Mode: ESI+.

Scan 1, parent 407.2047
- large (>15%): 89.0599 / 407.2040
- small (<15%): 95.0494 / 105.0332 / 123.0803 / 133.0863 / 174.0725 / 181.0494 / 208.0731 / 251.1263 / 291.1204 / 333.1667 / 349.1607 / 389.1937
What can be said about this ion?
Ion formula probably C20H32NaO7+. RT = 3.3 min.
Fragment ions: 89.0599 C4H9O2+ | 95.0494 C6H7O+ | 105.0332 C7H5O+ | 123.0803 C8H11O+ | 133.0863 C6H13O3+ | 181.0494 C9H9O4+ | 208.0731 C11H12O4+• | 251.1263 C12H20NaO4+ | 291.1204 C14H20NaO5+ | 333.1667 C17H26NaO5+ (C3H6O2 lost) | 389.1937 C20H30NaO6+ (H2O lost) | 407.2040 precursor

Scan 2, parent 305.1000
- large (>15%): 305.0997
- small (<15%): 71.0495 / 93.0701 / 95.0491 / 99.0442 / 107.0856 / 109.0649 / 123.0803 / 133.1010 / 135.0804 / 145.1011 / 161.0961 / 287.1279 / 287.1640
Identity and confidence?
Ion formula probably C14H18NaO6+. This scan alone may not settle the call. RT = 3.3 min.
Ranked candidates for C14H18O6 [M+Na]+: 0.22 diethyl 2,5-dioxobicyclo[2.2.2]octane-1,4-dicarboxylate, CCOC(=O)C12CCC(C(=O)OCC)(CC1=O)C(=O)C2 | 0.78 other
Fragment ions: 71.0495 C4H7O+ | 93.0701 C7H9+ | 95.0491 C6H7O+ | 99.0442 C5H7O2+ | 107.0856 C8H11+ | 109.0649 C7H9O+ | 123.0803 C8H11O+ | 133.1010 C10H13+ | 135.0804 C9H11O+ | 145.1011 C11H13+ | 161.0961 C11H13O+ | 305.0997 precursor

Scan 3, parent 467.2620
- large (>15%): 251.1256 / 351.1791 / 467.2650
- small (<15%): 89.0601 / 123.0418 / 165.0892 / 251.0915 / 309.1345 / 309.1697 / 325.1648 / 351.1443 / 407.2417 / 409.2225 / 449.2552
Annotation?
Mass differences fit C2H4O2 to 407.2417. Low-mass fragments fit 89.0601 C4H9O2+. Commonly read as 89.0601 (polyethylene glycol unit), though other structures fit. RT = 3.3 min

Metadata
Species: Homo sapiens
Instrument: Q Exactive
Sample: time: day 9; material: skin swab; treatment: bacteriophage therapy with antibiotics; clinical group: Staphylococcus aureus device infection; method: C18 reverse phase, positive ESI, Q Exactive; extract: ethanol-water (1:1)
Dataset: Bacteriophage
